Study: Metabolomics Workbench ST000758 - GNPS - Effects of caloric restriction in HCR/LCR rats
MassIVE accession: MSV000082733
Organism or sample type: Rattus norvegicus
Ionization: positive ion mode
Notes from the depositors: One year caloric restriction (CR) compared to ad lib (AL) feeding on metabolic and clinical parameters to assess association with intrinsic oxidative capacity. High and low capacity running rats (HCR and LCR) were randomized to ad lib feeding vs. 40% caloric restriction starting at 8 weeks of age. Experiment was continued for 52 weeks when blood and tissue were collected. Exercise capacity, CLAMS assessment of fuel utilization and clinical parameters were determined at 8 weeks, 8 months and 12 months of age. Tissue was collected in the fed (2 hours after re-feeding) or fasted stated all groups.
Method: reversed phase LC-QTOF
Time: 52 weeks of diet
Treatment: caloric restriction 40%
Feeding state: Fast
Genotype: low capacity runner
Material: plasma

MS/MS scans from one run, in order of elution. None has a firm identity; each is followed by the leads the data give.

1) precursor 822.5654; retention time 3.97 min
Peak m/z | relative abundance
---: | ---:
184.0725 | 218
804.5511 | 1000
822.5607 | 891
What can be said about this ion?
Fragment formulas: 804.5511 C46H79NO8P+, 184.0725 C5H15NO4P+. Likely the lipid PC 38:6;O (C46H80NO9P, [M+H]+). Confidence 0.82.

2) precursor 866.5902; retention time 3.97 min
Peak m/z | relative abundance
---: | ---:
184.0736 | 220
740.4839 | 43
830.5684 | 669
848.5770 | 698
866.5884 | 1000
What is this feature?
Precursor loses 2 H2O to 830.5684. Peaks explained: 848.5770 C48H83NO9P+, 830.5684 C48H81NO8P+, 184.0736 C5H15NO4P+. A weak lead: PC 40:6;O2, C48H84NO10P, [M+H]+. Confidence 0.59.

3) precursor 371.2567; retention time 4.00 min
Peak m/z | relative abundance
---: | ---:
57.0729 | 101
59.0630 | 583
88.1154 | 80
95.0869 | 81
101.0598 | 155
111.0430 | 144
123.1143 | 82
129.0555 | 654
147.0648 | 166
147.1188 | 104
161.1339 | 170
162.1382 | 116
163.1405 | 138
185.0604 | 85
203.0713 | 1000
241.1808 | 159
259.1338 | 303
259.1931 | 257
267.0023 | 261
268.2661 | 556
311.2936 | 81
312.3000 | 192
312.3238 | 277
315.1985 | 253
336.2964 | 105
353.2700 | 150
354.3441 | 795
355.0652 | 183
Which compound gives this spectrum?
Best ion formula, uncertain: C24H35O3+.

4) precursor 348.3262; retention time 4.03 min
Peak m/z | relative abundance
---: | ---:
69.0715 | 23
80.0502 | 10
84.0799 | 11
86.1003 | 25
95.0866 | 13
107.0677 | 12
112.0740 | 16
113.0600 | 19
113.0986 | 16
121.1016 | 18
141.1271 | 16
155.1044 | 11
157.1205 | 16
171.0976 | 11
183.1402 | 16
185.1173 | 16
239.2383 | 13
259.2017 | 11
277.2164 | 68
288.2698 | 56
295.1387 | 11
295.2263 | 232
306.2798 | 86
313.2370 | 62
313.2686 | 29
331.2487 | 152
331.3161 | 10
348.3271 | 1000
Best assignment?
Precursor loses C3H6 to 306.2798. Best ion formula, uncertain: C23H42NO+. This spectrum alone may not be enough to confirm it.

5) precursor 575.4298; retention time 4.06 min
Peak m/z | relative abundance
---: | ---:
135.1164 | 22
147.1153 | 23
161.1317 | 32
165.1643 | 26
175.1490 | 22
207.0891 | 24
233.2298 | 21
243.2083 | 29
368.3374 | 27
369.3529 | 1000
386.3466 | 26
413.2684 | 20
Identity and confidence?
Tentatively COCCOC(=O)C(CCO)C(=O)OC1CCC2(C)C(=CCC3C2CCC2(C)C(C(C)CCCC(C)C)CCC32)C1 or a related isomer (C35H58O6, [M+H]+). Confidence 0.50.
Ranked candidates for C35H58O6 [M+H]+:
CC(C)CCCC(C)C1CCC2C3CC=C4CC(OC(=O)CCC(=O)OCCOCCO)CCC4(C)C3CCC12C 0.23
COCCOC(=O)C(CCO)C(=O)OC1CCC2(C)C(=CCC3C2CCC2(C)C(C(C)CCCC(C)C)CCC32)C1 0.17
CC(C)CCCC(C)C1CCC2C3CC=C4CC(OC(=O)OCC5CC(O)CC(O)C5O)CCC4(C)C3CCC12C 0.06
CC(C)CCCC(C)C1CCC2C3CC=C4CC(C(CCOCCO)(CC(=O)O)C(=O)O)CCC4(C)C3CCC12C 0.05
none of these 0.49

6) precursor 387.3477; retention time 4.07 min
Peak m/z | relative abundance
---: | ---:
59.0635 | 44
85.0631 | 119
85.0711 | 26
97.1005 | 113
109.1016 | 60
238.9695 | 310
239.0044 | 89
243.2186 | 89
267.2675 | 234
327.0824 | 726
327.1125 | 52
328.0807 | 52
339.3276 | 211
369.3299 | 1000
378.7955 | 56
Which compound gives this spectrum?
Ion formula C23H47O4+; adduct and structure open. This scan alone may not settle the call.

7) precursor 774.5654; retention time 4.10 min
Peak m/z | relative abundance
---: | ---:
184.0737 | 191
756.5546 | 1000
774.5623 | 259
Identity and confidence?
Precursor loses H2O to 756.5546. Likely the lipid PC 34:2;O (C42H80NO9P, [M+H]+). Confidence 0.75.

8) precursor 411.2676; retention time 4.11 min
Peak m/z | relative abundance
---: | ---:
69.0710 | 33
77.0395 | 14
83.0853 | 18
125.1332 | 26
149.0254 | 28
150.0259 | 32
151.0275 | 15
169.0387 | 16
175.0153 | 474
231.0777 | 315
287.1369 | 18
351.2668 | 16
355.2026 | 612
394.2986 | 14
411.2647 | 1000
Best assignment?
Fragment formulas: 355.2026 C19H32O4P+, 231.0777 C10H16O4P+, 175.0153 C6H8O4P+. Best ion formula, uncertain: C23H40O4P+. Confidence 0.57.
Ranked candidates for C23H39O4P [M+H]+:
CCCCOP(=O)(OCCCC)Oc1ccc(C2CCC(CCC)CC2)cc1 (in silico) 0.15
none of these 0.85

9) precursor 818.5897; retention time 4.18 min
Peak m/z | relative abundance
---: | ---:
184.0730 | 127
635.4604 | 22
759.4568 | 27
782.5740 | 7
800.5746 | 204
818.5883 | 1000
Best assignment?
Best ion formula, uncertain: C44H85NO10P+. This scan alone may not settle the call.

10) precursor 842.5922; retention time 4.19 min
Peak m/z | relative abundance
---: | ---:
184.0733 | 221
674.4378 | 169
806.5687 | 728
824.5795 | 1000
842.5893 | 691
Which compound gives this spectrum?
Likely the lipid PC 38:4;O2 (C46H84NO10P, [M+H]+). Another ion of the same compound would help confirm this. Confidence 0.74.

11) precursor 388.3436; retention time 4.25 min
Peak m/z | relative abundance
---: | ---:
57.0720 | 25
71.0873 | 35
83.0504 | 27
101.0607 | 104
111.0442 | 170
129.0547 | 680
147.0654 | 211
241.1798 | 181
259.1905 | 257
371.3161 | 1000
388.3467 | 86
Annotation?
Precursor loses NH3 to 371.3161. Fragment formulas: 371.3161 C22H43O4+, 259.1905 C14H27O4+, 147.0654 C6H11O4+, 129.0547 C6H9O3+, 111.0442 C6H7O2+, 101.0607 C5H9O2+. [M+NH4]+ of C22H42O4, probably Di(2-ethylhexyl) adipate, CCCCC(CC)COC(=O)CCCCC(=O)OCC(CC)CCCC. Confidence 0.85.
Ranked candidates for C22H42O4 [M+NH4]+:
Di(2-ethylhexyl) adipate, CCCCC(CC)COC(=O)CCCCC(=O)OCC(CC)CCCC 0.85
Dioctyl adipate, CCCCCCCCOC(=O)CCCCC(=O)OCCCCCCCC 0.07
none of these 0.08

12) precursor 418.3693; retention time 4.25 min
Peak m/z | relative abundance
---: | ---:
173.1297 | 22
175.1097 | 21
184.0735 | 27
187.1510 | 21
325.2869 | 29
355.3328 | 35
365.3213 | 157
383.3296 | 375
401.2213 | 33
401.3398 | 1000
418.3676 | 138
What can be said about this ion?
Fragment formulas: 401.3398 C27H45O2+, 383.3296 C27H43O+, 365.3213 C27H41+. [M+NH4]+ of C27H44O2; best candidate, uncertain: 7-Oxocholesterol, CC(C)CCCC(C)C1CCC2C3C(=O)C=C4CC(O)CCC4(C)C3CCC12C. Confidence 0.51.
Ranked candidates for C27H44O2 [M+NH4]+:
7-Oxocholesterol, CC(C)CCCC(C)C1CCC2C3C(=O)C=C4CC(O)CCC4(C)C3CCC12C 0.51
CC(C)CCCC(C)C1CCC2C3CC(O)C4=CC(=O)CCC4(C)C3CCC12C 0.11
CC(C)CCCC(C)C1CCC2C3CCC45OC4C(=O)CCC5(C)C3CCC12C 0.06
CC(C)CCCC(C)C1CCC2C3CC(O)=C4CC5OC5CC4(C)C3CCC12C 0.03
none of these 0.29

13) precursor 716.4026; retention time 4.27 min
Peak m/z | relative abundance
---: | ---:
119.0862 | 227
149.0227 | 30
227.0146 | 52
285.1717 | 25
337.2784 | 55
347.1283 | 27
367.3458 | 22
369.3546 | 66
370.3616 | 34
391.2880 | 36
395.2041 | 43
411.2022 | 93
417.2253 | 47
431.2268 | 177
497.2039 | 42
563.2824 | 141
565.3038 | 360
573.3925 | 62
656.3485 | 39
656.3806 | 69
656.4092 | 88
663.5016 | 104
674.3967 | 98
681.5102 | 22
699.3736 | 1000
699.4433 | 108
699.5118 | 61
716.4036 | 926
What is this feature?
By mass alone: 119.0862 C9H11+. Candidate ion formulas, none certain: C43H53F3N3O3+ (score 0.15, explains 87%). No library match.

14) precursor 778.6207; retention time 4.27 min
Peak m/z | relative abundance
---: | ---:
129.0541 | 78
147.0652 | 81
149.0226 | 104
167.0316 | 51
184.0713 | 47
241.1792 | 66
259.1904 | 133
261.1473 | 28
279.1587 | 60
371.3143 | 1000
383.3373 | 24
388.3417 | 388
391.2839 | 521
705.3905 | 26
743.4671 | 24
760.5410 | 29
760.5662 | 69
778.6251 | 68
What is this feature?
Best ion formula, uncertain: C46H84NO8+. Another ion of the same compound would help confirm this. Confidence 0.65.

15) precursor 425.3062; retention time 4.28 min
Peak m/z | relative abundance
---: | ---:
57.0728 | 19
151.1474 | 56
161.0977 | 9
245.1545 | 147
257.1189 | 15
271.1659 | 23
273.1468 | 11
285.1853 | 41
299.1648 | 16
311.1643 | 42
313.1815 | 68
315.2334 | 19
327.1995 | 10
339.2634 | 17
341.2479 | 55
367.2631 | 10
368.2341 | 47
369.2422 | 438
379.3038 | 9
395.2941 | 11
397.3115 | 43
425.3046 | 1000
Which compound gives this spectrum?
Best ion formula, uncertain: C28H41O3+. Confidence 0.87.

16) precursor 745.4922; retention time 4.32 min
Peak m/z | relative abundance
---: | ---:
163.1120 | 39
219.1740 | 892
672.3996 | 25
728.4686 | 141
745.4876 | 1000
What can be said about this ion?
Precursor loses NH3 to 728.4686. Fragment formulas: 728.4686 C44H62N3O6+, 219.1740 C15H23O+. [M+NH4]+ of C44H61N3O6; best candidate, uncertain: CC(C)(C)c1cc(Cn2c(=O)n(Cc3cc(C(C)(C)C)c(O)c(C(C)(C)C)c3)c(=O)n(Cc3cc(C(C)(C)C)c(O)c(C(C)(C)C)c3)c2=O)ccc1O. Confidence 0.67.
Ranked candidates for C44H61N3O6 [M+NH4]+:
CC(C)(C)c1cc(Cn2c(=O)n(Cc3cc(C(C)(C)C)c(O)c(C(C)(C)C)c3)c(=O)n(Cc3cc(C(C)(C)C)c(O)c(C(C)(C)C)c3)c2=O)ccc1O 0.67
none of these 0.33

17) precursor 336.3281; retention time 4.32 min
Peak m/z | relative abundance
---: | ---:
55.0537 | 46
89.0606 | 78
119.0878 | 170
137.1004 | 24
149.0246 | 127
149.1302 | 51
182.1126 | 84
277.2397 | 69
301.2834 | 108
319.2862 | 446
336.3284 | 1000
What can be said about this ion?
Best ion formula, uncertain: C22H42NO+. This scan alone may not settle the call.

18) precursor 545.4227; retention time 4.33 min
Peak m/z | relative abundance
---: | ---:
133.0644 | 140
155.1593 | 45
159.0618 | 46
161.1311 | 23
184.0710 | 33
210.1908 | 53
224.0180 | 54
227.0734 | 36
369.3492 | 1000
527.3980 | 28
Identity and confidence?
Best ion formula, uncertain: C34H57O5+. This scan alone may not settle the call.

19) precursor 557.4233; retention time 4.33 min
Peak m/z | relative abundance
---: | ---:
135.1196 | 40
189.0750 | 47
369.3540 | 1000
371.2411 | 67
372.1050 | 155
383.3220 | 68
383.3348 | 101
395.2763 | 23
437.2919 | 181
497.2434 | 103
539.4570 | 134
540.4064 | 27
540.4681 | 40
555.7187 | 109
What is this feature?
Best ion formula, uncertain: C35H57O5+. This scan alone may not settle the call. Confidence 0.61.
